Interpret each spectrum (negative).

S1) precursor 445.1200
[59.0132, 4604] [C2H3O2-] [103.0024, 10000] [C3H3O4-] [153.8032, 1320] [217.1178, 3069] [217.1436, 7939] [C11H21O4-] [300.9785, 1948]
[396.8778, 1714]
Annotation: Best ion formula, uncertain: C15H25O15-. A better scan would help confirm this. Estimated probability 0.70. RT = 1.7 min CE 40.

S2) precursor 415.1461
[59.0131, 2064] [C2H3O2-] [71.0132, 2140] [C3H3O2-] [72.9925, 1121] [C2HO3-] [89.0240, 3174] [C3H5O3-] [101.0237, 1711] [C4H5O3-] [300.9735, 2395]
[301.0087, 2440] [329.3642, 1225] [408.8084, 1147] [415.1441, 10000] [precursor]
Annotation: Best ion formula, uncertain: C15H27O13-. Estimated probability 0.67. RT = 1.7 min CE 40.
Chance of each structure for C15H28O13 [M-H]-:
OCC(O)COC1OC(COC2OC(CO)C(O)C(O)C2O)C(O)C(O)C1O: 16%
OCC(CO)OC1OC(CO)C(OC2(CO)OC(CO)C(O)C2O)C(O)C1O: 9%
OCCC(O)OCC1OC(OC2(CO)OC(CO)C(O)C2O)C(O)C(O)C1O: 6%
OCC(O)COC1OC(CO)C(OC2(CO)OC(CO)C(O)C2O)C(O)C1O: 6%
OCC(O)COCC1OC(OC2(CO)OC(CO)C(O)C2O)C(O)C(O)C1O: 5%
other: 58%

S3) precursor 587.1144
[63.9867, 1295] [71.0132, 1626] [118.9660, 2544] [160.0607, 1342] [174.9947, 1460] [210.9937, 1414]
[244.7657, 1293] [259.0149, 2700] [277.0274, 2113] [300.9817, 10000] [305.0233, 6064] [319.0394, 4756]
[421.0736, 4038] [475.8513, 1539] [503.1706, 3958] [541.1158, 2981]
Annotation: No confident match or formula. RT = 1.8 min CE 40.

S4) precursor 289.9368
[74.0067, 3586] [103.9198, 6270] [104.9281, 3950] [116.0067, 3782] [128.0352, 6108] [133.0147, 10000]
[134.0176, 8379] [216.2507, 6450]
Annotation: Reads as inorganic or metal-containing ion. A better scan would help confirm this. Estimated probability 0.78. RT = 1.8 min CE 40.

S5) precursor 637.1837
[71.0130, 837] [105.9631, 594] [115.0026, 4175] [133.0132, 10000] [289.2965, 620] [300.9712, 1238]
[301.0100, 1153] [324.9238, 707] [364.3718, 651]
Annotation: No annotation. RT = 1.7 min CE 40.

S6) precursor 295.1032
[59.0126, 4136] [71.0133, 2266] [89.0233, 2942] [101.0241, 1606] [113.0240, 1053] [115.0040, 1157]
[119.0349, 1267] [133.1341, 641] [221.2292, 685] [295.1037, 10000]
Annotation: No annotation. RT = 1.8 min CE 40.

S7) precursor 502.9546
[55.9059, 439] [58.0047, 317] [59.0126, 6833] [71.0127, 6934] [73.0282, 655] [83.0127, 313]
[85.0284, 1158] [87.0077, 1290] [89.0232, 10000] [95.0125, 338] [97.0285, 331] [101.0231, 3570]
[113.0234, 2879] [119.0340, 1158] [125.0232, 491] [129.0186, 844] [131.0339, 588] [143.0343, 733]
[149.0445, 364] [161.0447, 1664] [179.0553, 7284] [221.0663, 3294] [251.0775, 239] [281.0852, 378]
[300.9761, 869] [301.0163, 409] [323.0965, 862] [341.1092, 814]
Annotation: Unknown. The spectrum may be mixed. RT = 1.8 min CE 40.

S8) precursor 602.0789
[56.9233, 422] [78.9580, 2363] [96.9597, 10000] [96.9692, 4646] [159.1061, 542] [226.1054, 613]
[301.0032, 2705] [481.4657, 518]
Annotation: Reads as inorganic or metal-containing ion. Estimated probability 0.80. The spectrum may be mixed. RT = 1.7 min CE 40.

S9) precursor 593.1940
[59.0131, 2057] [C2H3O2-] [71.0132, 2109] [C3H3O2-] [88.9868, 4727] [C2HO4-] [89.0233, 10000] [C3H5O3-] [113.0246, 1055] [C5H5O3-] [236.0556, 1113]
[243.2149, 1174] [300.9940, 7163] [304.7641, 951] [503.1613, 8721] [525.1497, 1102]
Annotation: Best ion formula, uncertain: C21H37O19-. Estimated probability 0.77. RT = 1.7 min CE 40.

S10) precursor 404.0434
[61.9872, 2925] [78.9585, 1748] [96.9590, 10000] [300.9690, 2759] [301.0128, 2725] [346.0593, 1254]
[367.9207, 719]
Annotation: Reads as inorganic or metal-containing ion. Estimated probability 0.80. RT = 1.8 min CE 40.

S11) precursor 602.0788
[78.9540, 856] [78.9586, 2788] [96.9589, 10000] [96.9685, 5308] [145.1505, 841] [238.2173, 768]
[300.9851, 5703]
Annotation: Reads as inorganic or metal-containing ion. Estimated probability 0.80. The spectrum may be mixed. RT = 1.8 min CE 40.

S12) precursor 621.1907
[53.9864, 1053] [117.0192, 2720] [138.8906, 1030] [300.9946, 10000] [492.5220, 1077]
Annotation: Candidate ion formulas, none certain: C21H38N2O17P- 0.10. RT = 1.8 min CE 40.

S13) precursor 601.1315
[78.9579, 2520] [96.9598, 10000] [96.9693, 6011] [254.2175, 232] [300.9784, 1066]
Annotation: Reads as inorganic or metal-containing ion. A better scan would help confirm this. Estimated probability 0.78. RT = 1.7 min CE 40.

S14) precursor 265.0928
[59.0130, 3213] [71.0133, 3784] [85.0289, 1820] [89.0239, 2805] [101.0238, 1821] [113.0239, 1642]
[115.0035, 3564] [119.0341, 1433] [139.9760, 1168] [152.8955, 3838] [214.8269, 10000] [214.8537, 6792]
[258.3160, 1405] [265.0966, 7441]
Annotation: Neutral losses: C6H10O4 to 119.0341, C6H12O6 to 85.0289. RT = 1.8 min CE 40.

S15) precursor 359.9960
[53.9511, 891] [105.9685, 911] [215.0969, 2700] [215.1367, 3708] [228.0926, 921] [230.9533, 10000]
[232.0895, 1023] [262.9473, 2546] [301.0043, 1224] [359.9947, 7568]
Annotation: Reads as inorganic or metal-containing ion. A better scan would help confirm this. Estimated probability 0.78. RT = 1.8 min CE 40.

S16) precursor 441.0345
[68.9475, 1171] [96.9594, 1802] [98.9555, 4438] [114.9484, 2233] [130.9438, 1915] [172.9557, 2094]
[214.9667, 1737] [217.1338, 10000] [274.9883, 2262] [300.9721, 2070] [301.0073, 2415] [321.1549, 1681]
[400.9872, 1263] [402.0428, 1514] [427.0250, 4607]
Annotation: Reads as inorganic or metal-containing ion. A better scan would help confirm this. Estimated probability 0.78. RT = 1.7 min CE 40.

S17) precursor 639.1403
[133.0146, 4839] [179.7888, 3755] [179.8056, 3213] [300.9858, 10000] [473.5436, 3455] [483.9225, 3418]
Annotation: Reads as inorganic or metal-containing ion. Estimated probability 0.65. The spectrum may be mixed. RT = 1.7 min CE 40.

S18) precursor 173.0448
[59.0131, 757] [C2H3O2-] [67.0180, 387] [67.0547, 439] [C5H7-] [72.9924, 386] [73.0289, 562] [C3H5O2-] [83.0496, 428] [C5H7O- (loss of C2H2O4)]
[85.0283, 8550] [C4H5O2- (loss of C3H4O3)] [93.0336, 1121] [C6H5O- (loss of CH4O4)] [99.0083, 374] [99.0449, 364] [100.9522, 434] [101.0242, 487] [C4H5O3- (loss of C3H4O2)]
[111.0077, 10000] [C5H3O3- (loss of C2H6O2)] [111.0454, 696] [C6H7O2- (loss of CH2O3)] [111.0816, 719] [113.0233, 1556] [C5H5O3- (loss of C2H4O2)] [116.9477, 574] [128.9478, 599]
[129.0183, 2512] [C5H5O4- (loss of C2H4O)] [131.0831, 828] [132.9908, 443] [137.0249, 449] [144.9435, 450] [152.9979, 441]
[154.9467, 1466] [154.9977, 1234] [155.0353, 349] [173.0449, 1186] [precursor]
Annotation: Best ion formula, uncertain: C7H9O5-. Estimated probability 0.85. The spectrum may be mixed. RT = 1.7 min CE 40.

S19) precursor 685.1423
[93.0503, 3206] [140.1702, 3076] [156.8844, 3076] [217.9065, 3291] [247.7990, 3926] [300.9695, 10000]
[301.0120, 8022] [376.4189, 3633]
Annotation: Best ion formula, uncertain: C32H29O17-. A better scan would help confirm this. Much of the strong signal is not assigned to this ion. RT = 1.7 min CE 40.

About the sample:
Source: Triticum aestivum
Mass spectrometer: Thermo Q Exactive HF-X Orbitrap
Material: grain
Extract: 80% methanol
Strain: Zhengmai 7698
Method: negative polarity, C18
Run details: cultivar: ZM7698; sample source: wheat grains
Title: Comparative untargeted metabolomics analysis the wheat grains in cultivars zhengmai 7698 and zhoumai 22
